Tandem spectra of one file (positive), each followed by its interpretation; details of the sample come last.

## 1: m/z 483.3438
81.0700|56 C6H9+
83.0857|157 C6H11+
85.1011|43 C6H13+
89.0598|24
95.0854|116 C7H11+
97.1011|96 C7H13+
109.1012|27 C8H13+
111.1170|32 C8H15+
121.1010|49 C9H13+
133.0862|29
149.0963|214 C10H13O+
150.0994|98
195.1016|167 C11H15O3+
196.1057|142
236.2377|31
250.2531|188
389.2625|26
483.3437|999 C29H48NaO4+ precursor
Result: Likely formula C29H48O4 ([M+Na]+, ion C29H48NaO4+). Another ion of the same compound would help confirm this. Retention 6.6 min.

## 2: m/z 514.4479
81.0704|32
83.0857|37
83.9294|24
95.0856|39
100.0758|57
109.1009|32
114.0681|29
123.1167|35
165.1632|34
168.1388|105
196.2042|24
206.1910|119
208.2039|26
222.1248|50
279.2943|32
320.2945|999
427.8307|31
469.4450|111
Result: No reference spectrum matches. Formula candidates: C30H60NO5+ (score 0.35, explains 51%). Small ions: 168.1388 C10H18NO+. Retention 6.5 min.

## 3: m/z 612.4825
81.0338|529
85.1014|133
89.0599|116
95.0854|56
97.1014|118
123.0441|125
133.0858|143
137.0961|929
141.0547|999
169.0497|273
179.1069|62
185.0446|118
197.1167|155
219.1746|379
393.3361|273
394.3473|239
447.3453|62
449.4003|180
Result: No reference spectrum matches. No confident formula. Small ions: 97.1014 C7H13+, 95.0854 C7H11+, 89.0599 C4H9O2+, 85.1014 C6H13+, 81.0338 C5H5O+. Retention 6.6 min.

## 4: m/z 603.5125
108.0808|45 C7H10N+
150.1278|440 C10H16N+
172.1331|47 C9H18NO2+
178.1230|69 C11H16NO+
191.1432|214 C13H19O+
192.1750|21
207.1620|192 C13H21NO+•
208.1697|828 C13H22NO+
212.1282|414 C11H18NO3+
236.1648|74 C14H22NO2+
238.1800|398 C14H24NO2+
276.2335|21
294.2413|24
322.2375|999 C19H32NO3+
501.3564|48
Result: Best ion formula, uncertain: C37H67N2O4+. Another ion of the same compound would help confirm this. Retention 6.8 min.

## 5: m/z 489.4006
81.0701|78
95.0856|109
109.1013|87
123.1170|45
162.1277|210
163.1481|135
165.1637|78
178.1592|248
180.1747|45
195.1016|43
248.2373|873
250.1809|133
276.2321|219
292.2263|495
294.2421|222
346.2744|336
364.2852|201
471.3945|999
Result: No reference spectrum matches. No confident formula. Small ions: 165.1637 C12H21+, 163.1481 C12H19+, 162.1277 C11H16N+, 109.1013 C8H13+, 95.0856 C7H11+, 81.0701 C6H9+. Retention 6.7 min.

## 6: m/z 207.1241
80.9480|141
83.0605|142 C4H7N2+
107.0604|91 C6H7N2+
115.9641|999
116.9720|76
124.0870|271 C6H10N3+ (C4H5NO lost)
125.0711|85 C6H9N2O+ (C4H6N2 lost)
133.9746|303
148.0869|362 C8H10N3+ (C2H5NO lost)
149.0712|187 C8H9N2O+ (C2H6N2 lost)
155.9748|70
156.9906|78
165.1136|828 C8H13N4+ (C2H2O lost)
165.9913|90
166.0975|208 C8H12N3O+ (C2H3N lost)
184.0017|158
190.0972|248 C10H12N3O+ (NH3 lost)
207.1243|538 C10H15N4O+ precursor
Result: Composition C10H15N4O+; not identified further. Retention 7.7 min.

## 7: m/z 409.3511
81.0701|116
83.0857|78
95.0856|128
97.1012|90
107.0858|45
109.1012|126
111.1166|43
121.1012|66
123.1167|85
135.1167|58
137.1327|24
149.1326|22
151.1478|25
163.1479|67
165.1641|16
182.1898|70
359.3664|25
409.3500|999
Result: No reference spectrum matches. No confident formula. Small ions: 165.1641 C12H21+, 163.1479 C12H19+, 151.1478 C11H19+, 149.1326 C11H17+, 137.1327 C10H17+, 135.1167 C10H15+, 123.1167 C9H15+, 121.1012 C9H13+, 111.1166 C8H15+, 109.1012 C8H13+, 107.0858 C8H11+, 97.1012 C7H13+, 95.0856 C7H11+, 83.0857 C6H11+, 81.0701 C6H9+. Retention 6.7 min.

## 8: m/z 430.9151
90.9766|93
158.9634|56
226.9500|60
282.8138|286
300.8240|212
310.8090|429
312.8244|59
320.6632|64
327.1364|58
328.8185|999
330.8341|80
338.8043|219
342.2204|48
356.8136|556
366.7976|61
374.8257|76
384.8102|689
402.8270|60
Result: Likely inorganic or metal-containing ion. Retention 7.7 min.

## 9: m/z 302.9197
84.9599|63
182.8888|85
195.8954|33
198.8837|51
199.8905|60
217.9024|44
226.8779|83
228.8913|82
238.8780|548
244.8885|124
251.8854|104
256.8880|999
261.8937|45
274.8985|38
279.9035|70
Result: Likely inorganic or metal-containing ion. Retention 7.8 min.

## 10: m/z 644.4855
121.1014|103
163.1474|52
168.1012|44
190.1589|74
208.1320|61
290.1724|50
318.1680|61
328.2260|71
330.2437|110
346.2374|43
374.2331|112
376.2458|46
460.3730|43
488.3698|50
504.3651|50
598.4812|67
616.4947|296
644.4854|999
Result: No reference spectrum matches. No confident formula. Neutral losses: CH2O2 to 598.4812. Small ions: 163.1474 C12H19+, 121.1014 C9H13+. Retention 6.9 min.

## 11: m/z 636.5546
149.0962|123 C10H13O+
163.1116|88 C11H15O+
173.0962|80 C12H13O+
177.0908|172 C11H13O2+
187.1476|90 C14H19+
191.1069|230 C12H15O2+
209.1174|322 C12H17O3+
229.1593|83 C16H21O+
233.1537|287 C15H21O2+
237.1848|262 C15H25O2+
247.1698|249 C16H23O2+
265.1796|999 C16H25O3+
275.1635|297 C17H23O3+
293.1739|209 C17H25O4+
303.2310|185 C20H31O2+
331.2270|234 C21H31O3+
349.2372|539 C21H33O4+
545.4569|802
Result: Likely formula C39H70O5 ([M+NH4]+, ion C39H74NO5+). This scan alone may not settle the call. Retention 7.6 min.

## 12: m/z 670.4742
81.0702|413 C6H9+
83.0857|510 C6H11+
95.0855|369 C7H11+
97.1013|618 C7H13+
109.1012|317 C8H13+
111.1169|484 C8H15+
119.0854|156 C9H11+
121.1015|194 C9H13+
123.1171|168 C9H15+
125.1326|170 C9H17+
133.1013|277 C10H13+
147.1171|199 C11H15+
161.1328|230 C12H17+
165.1275|181 C11H17O+
175.1483|170 C13H19+
245.2262|846 C18H29+
263.2365|999 C18H31O+
281.2475|244 C18H33O2+
Result: Best ion formula, uncertain: C33H68NO12+. Retention 6.6 min.
Possible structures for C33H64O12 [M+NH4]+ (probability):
CCCCCCCCC=CCCCCCCCC(=O)OCC(O)COCC(O)COCC(O)COCC(O)COCC(O)CO, p=20%
CCCCCCCCC=CCCCCCCCC(=O)OCC(COCC(O)CO)OCC(COCC(O)CO)OCC(O)CO, p=4%
none of these, p=76%

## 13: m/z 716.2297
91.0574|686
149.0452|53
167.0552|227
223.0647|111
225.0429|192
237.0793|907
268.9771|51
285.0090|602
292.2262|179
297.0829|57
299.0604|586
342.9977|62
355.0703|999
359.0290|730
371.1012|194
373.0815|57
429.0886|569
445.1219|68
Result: Likely siloxane background ion. Retention 6.6 min.

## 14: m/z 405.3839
93.0698|43 C7H9+
95.0858|37
102.0913|24
107.0856|81 C8H11+
121.1011|210 C9H13+
135.1164|22
154.1589|22
163.1482|877 C12H19+
177.1638|234 C13H21+
180.1746|230 C12H22N+
194.1897|60 C13H24N+
196.2059|999 C13H26N+
210.2216|466 C14H28N+
250.2535|22
264.2315|75 C17H30NO+
405.3842|892 C26H49N2O+ precursor
Result: Best ion formula, uncertain: C26H49N2O+. Retention 6.5 min.

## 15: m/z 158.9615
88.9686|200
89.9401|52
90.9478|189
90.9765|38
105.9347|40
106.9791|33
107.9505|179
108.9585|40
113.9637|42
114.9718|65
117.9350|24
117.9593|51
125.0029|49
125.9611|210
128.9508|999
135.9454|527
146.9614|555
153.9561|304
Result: Likely inorganic or metal-containing ion. Retention 9.0 min.

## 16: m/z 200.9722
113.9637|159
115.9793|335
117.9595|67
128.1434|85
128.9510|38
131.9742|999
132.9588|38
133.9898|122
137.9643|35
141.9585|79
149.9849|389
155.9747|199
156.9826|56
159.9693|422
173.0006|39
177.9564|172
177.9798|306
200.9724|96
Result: Likely inorganic or metal-containing ion. Retention 7.7 min.

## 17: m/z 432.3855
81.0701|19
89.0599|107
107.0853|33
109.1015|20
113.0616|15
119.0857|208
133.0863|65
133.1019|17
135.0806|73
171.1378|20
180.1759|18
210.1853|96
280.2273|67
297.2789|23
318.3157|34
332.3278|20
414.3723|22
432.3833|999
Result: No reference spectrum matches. No confident formula. Small ions: 133.1019 C10H13+, 133.0863 C6H13O3+, 119.0857 C9H11+, 109.1015 C8H13+, 107.0853 C8H11+, 89.0599 C4H9O2+, 81.0701 C6H9+. Retention 6.5 min.

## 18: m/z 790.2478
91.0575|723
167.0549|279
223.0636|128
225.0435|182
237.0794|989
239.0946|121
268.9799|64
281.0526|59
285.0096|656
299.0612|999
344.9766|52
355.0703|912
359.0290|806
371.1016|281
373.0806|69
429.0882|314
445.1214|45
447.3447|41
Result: Likely siloxane background ion. Retention 7.1 min.

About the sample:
Organism: Amycolatopsis
MS platform: Q-Exactive
Study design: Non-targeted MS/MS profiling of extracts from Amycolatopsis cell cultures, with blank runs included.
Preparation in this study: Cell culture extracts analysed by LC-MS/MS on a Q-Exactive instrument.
Run details: material: cell culture extract; method: Q-Exactive LC-MS/MS
Study: Amycolatopsis Extracts
